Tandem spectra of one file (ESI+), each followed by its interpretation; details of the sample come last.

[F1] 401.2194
72.0807/71(C4H10N+) 85.0396/23 86.0963/129(C5H12N+) 90.0548/40 123.0551/23 129.1023/24 141.1022/89(C7H13N2O+) 144.0807/999(C10H10N+) 156.0809/26 170.0600/53(C11H8NO+)
171.0917/605(C11H11N2+) 182.0601/192(C12H8NO+) 185.1650/74(C10H21N2O+) 189.1234/30 199.0866/37 213.1233/94(C10H17N2O3+) 241.1183/28 242.1290/144(C14H16N3O+) 267.1493/32 284.1765/97(C17H22N3O+)
288.1353/33 295.1448/27 312.1714/26 401.2190/29(precursor)
Result: C21H29N4O4+; most likely C21H28N4O4 as [M+H]+. No structure assigned. Retention time: 273 s.
Structure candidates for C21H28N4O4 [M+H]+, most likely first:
  0.10 CNC(=O)C(Cc1cccc2cccnc12)NC(=O)C(CC(=O)NO)CC(C)C
  0.06 CNC(=O)C(Cc1cnc2ccccc2c1)NC(=O)C(CC(=O)NO)CC(C)C
  0.04 CCC(C)C(CO)NC(=O)CC1NC(=O)N(CCc2c[nH]c3ccccc23)C1=O
  0.80 other

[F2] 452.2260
81.0696/25 84.0807/585(C5H10N+) 110.0964/44(C7H12N+) 115.0392/35 123.1167/199(C9H15+) 166.1590/408(C11H20N+) 242.1389/24 298.2013/999(C16H28NO4+) 298.2413/21 452.2238/56(precursor)
Result: [M+Na]+ of C21H35NO8; best candidate, uncertain: COC(=O)CCC(=O)OCCN1C(C)(C)CC(OC(=O)CCC(=O)OC)CC1(C)C. Retention time: 272 s.
Structure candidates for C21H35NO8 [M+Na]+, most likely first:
  0.52 COC(=O)CCC(=O)OCCN1C(C)(C)CC(OC(=O)CCC(=O)OC)CC1(C)C
  0.48 other

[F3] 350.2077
86.0962/999(C5H12N+) 120.0806/813(C8H10N+) 132.1018/52(C6H14NO2+) 157.1335/591(C8H17N2O+) 166.0864/96(C9H12NO2+) 185.1288/51(C9H17N2O2+) 191.1181/108(C11H15N2O+) 203.1395/33 219.1132/22
Result: Tentatively Ala-Phe-Ile, CCC(C)C(NC(=O)C(Cc1ccccc1)NC(=O)C(C)N)C(=O)O or a related isomer (C18H27N3O4, [M+H]+). Retention time: 270 s.
Structure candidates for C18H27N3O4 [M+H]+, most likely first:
  0.16 Ala-Phe-Leu, CC(C)CC(NC(=O)C(Cc1ccccc1)NC(=O)C(C)N)C(=O)O
  0.12 Ala-Phe-Ile, CCC(C)C(NC(=O)C(Cc1ccccc1)NC(=O)C(C)N)C(=O)O
  0.72 other

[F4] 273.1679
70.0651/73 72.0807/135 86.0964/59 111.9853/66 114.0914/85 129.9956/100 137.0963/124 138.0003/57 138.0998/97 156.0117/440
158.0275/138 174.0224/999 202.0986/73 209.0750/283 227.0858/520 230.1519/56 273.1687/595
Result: Fragments with one fitting formula: 137.0963 C9H13O+, 114.0914 C6H12NO+, 86.0964 C5H12N+, 72.0807 C4H10N+, 70.0651 C4H8N+. No confident formula. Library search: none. Retention time: 271 s.

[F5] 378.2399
69.0696/60(C5H9+) 72.0805/543(C4H10N+) 86.0962/999(C5H12N+) 120.0805/522(C8H10N+) 166.0862/45(C9H12NO2+) 185.1649/531(C10H21N2O+) 213.1600/63(C11H21N2O2+) 219.1497/109(C13H19N2O+) 233.1652/71(C14H21N2O+) 265.1553/21
279.1713/28
Result: Tentatively Val-Ile-Phe, CCC(C)C(NC(=O)C(N)C(C)C)C(=O)NC(Cc1ccccc1)C(=O)O or a related isomer (C20H31N3O4, [M+H]+). Retention time: 269 s.
Structure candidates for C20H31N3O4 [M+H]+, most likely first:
  0.19 Val-Leu-Phe, CC(C)CC(NC(=O)C(N)C(C)C)C(=O)NC(Cc1ccccc1)C(=O)O
  0.08 Val-Ile-Phe, CCC(C)C(NC(=O)C(N)C(C)C)C(=O)NC(Cc1ccccc1)C(=O)O
  0.73 other

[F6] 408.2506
86.0963/412(C5H12N+) 136.0756/999(C8H10NO+) 249.1598/350(C14H21N2O2+) 277.1550/40(C15H21N2O3+) 295.1656/67(C15H23N2O4+)
Result: Tentatively Tyr-Leu-Ile, CCC(C)C(NC(=O)C(CC(C)C)NC(=O)C(N)Cc1ccc(O)cc1)C(=O)O or a related isomer (C21H33N3O5, [M+H]+). Retention time: 269 s.
Structure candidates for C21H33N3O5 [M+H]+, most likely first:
  0.04 Tyr-Leu-Leu, CC(C)CC(NC(=O)C(CC(C)C)NC(=O)C(N)Cc1ccc(O)cc1)C(=O)O
  0.04 Tyr-Leu-Ile, CCC(C)C(NC(=O)C(CC(C)C)NC(=O)C(N)Cc1ccc(O)cc1)C(=O)O
  0.03 Neurotensin 11-13, CCC(C)C(NC(=O)C(N)Cc1ccc(O)cc1)C(=O)NC(CC(C)C)C(=O)O
  0.03 Leu-Tyr-Ile, CCC(C)C(NC(=O)C(Cc1ccc(O)cc1)NC(=O)C(N)CC(C)C)C(=O)O
  0.86 other

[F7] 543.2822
72.0807/271(C4H10N+) 136.0758/999(C8H10NO+) 171.1496/327(C9H19N2O+) 182.0814/85(C9H12NO3+) 199.1446/191(C10H19N2O2+) 222.0775/26 235.1454/66 263.1399/26 317.1873/25 323.1182/26
328.1188/26 345.1459/420 362.2075/32 543.2745/25
Result: C28H39N4O7+; most likely C28H38N4O7 as [M+H]+. No structure assigned. Retention time: 267 s.
Structure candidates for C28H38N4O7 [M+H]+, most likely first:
  0.10 CC(C)C(N)C(=O)NC(C(=O)NC(Cc1ccc(O)cc1)C(=O)NC(Cc1ccc(O)cc1)C(=O)O)C(C)C (in silico)
  0.03 CC(C)C(NC(=O)C(N)Cc1ccc(O)cc1)C(=O)NC(C(=O)NC(Cc1ccc(O)cc1)C(=O)O)C(C)C (in silico)
  0.87 other

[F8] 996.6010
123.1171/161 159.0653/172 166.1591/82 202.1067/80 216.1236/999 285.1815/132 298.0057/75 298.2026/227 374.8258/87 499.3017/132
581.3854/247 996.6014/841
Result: Fragments with one fitting formula: 166.1591 C11H20N+, 159.0653 C7H11O4+, 123.1171 C9H15+. No confident formula. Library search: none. Retention time: 266 s.

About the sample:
Organism: Streptomyces coelicolor
MS platform: Orbitrap ID-X
Study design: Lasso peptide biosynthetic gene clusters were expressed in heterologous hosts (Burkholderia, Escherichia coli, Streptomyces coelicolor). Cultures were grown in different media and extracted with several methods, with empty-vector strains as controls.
Extract: butanol
Method: Orbitrap ID-X LC-MS/MS
Dataset: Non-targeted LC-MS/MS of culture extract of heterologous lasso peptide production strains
